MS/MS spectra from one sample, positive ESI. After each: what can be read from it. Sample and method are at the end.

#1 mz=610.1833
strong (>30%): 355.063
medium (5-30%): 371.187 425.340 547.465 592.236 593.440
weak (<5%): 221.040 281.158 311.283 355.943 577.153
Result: Reads as siloxane background ion. This scan alone may not settle the call. Eluted at 28.0 min.

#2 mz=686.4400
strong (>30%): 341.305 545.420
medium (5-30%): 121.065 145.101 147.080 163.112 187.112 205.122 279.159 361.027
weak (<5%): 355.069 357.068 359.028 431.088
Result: Candidate ion formulas, none certain: C35H64N3O8S+ (score 0.40, explains 97%). Precursor loses C2H8NO4P to 545.420. By mass alone: 163.112 C11H15O+, 145.101 C11H13+, 121.065 C8H9O+. Eluted at 28.0 min.

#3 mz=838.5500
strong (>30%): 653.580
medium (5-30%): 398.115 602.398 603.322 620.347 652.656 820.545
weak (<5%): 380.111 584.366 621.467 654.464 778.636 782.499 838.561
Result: A weak lead: PS 40:6, C46H78NO10P, [M+H]+. What was isolated is the M+2 isotope of that ion. Eluted at 32.1 min.

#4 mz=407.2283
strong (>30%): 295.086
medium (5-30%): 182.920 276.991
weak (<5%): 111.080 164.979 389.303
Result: Ion formula C20H39O4S2+; adduct and structure open. This scan alone may not settle the call. Much of the strong signal is not assigned to this ion. Eluted at 27.7 min.

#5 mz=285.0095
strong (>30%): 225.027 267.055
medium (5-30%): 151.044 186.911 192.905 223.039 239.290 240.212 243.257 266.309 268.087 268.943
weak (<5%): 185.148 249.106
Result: Reads as inorganic or metal-containing ion. This scan alone may not settle the call. Eluted at 31.7 min.

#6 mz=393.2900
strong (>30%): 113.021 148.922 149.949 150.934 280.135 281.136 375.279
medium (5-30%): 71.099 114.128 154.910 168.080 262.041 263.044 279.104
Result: Precursor loses H2O to 375.279. By mass alone: 114.128 C7H16N+. Eluted at 29.9 min.

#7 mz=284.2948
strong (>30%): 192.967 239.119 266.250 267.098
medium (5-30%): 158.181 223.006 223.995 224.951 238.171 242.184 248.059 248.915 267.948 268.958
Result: Tentative composition C18H38NO+. Much of the strong signal is not assigned to this ion. Eluted at 27.0 min.

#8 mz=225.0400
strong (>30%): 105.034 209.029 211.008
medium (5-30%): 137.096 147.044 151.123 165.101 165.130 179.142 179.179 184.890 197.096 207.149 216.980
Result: Unknown. Eluted at 28.9 min.

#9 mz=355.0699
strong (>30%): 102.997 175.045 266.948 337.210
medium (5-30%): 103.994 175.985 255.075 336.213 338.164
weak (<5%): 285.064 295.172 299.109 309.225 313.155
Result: Reads as siloxane background ion. This scan alone may not settle the call. Eluted at 27.9 min.

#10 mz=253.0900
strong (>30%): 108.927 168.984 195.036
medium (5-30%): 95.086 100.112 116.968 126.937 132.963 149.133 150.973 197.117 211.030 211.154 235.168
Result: By mass alone: 149.133 C11H17+, 95.086 C7H11+. Eluted at 31.7 min.

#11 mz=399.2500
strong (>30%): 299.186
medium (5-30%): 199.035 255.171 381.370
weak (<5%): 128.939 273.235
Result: Ion formula C18H40O7P+; adduct and structure open. This scan alone may not settle the call. Eluted at 29.9 min.

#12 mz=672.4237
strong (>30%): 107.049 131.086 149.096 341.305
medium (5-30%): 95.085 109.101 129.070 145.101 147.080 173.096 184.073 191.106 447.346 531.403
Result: Candidate ion formulas, none certain: C35H63NO9P+ (score 0.30, explains 100%); C42H58NO6+ (score 0.11, explains 100%). By mass alone: 149.096 C10H13O+, 145.101 C11H13+, 131.086 C10H11+, 129.070 C10H9+, 109.101 C8H13+, 95.085 C7H11+. Eluted at 26.7 min.

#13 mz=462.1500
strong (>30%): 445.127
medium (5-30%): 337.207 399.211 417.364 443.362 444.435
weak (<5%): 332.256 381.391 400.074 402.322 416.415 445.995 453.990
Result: Candidate ion formulas, none certain: C22H28N3O4S2+ (score 0.30, explains 27%). Eluted at 27.2 min.

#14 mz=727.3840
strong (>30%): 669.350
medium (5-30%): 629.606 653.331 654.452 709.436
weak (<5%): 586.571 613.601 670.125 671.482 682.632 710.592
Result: Not annotated. Eluted at 32.8 min.

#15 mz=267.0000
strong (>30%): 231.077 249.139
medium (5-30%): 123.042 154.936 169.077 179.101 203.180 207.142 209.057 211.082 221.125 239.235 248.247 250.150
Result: Reads as inorganic or metal-containing ion. This scan alone may not settle the call. Eluted at 31.3 min.

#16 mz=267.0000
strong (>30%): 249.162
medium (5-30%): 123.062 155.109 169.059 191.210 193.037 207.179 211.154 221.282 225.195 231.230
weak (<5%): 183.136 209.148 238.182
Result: Reads as inorganic or metal-containing ion. This scan alone may not settle the call. Eluted at 28.5 min.

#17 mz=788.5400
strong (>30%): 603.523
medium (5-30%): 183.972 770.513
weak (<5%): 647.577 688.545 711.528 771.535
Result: C42H79NO10P+; most likely C42H78NO10P as [M+H]+. No structure assigned. This scan alone may not settle the call. Eluted at 30.1 min.
Fragment ions: m/z 603.523 C38H69NO4+•

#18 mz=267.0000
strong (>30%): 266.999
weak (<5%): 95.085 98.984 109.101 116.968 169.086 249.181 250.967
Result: Reads as inorganic or metal-containing ion. This scan alone may not settle the call. Eluted at 34.9 min.

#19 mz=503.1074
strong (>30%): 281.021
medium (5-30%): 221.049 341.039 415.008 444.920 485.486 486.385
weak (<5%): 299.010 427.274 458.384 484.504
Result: Reads as siloxane background ion. This scan alone may not settle the call. Eluted at 32.4 min.

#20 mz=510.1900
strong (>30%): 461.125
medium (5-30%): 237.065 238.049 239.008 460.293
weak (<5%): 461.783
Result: Candidate ion formulas, none certain: C23H32N3O8S+ (score 0.16, explains 76%). Eluted at 34.8 min.

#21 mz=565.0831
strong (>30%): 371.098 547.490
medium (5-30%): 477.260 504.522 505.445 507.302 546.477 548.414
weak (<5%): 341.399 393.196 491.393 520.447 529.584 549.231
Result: Tentative composition C16H27N2O16P2+. Eluted at 27.7 min.

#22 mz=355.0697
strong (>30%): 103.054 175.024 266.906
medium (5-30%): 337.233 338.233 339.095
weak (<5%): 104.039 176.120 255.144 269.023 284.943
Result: Reads as siloxane background ion. This scan alone may not settle the call. Eluted at 31.4 min.

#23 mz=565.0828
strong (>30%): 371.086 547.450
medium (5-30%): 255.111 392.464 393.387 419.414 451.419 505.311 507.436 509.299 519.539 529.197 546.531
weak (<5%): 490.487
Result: Tentative composition C16H27N2O16P2+. Eluted at 26.7 min.

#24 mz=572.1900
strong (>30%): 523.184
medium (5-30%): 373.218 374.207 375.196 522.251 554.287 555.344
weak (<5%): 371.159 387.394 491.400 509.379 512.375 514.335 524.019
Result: Candidate ion formulas, none certain: C32H30NO9+ (score 0.32, explains 43%); C24H34N3O11S+ (score 0.13, explains 52%). Eluted at 31.2 min.

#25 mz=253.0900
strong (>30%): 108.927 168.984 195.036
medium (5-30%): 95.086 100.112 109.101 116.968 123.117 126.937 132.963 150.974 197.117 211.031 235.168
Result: By mass alone: 123.117 C9H15+, 109.101 C8H13+, 95.086 C7H11+. Eluted at 27.8 min.

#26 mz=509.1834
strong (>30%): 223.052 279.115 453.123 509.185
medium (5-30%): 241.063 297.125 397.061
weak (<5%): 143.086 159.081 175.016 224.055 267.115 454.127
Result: Reads as metal adduct ion. Eluted at 33.6 min.

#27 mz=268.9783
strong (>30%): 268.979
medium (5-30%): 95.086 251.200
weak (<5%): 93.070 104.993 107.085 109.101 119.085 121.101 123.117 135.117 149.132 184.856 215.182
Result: Unassigned. Eluted at 31.3 min.

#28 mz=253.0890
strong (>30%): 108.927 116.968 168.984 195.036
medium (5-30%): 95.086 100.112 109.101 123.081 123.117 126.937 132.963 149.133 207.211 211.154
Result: By mass alone: 149.133 C11H17+, 123.117 C9H15+, 123.081 C8H11O+, 109.101 C8H13+, 95.086 C7H11+. Eluted at 34.3 min.

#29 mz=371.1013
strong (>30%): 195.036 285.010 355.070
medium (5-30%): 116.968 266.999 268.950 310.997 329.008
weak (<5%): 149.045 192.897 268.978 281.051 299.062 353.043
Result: Reads as siloxane background ion. Eluted at 28.4 min.

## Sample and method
Source: Mus musculus
MS platform: LTQ Orbitrap Velos
Study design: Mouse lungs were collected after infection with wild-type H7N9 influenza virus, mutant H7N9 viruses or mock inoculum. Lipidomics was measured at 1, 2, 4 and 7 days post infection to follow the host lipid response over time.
Run details: method: lipidomics LC-MS/MS positive mode, LTQ Orbitrap Velos; material: lung; time: 4 days
Dataset: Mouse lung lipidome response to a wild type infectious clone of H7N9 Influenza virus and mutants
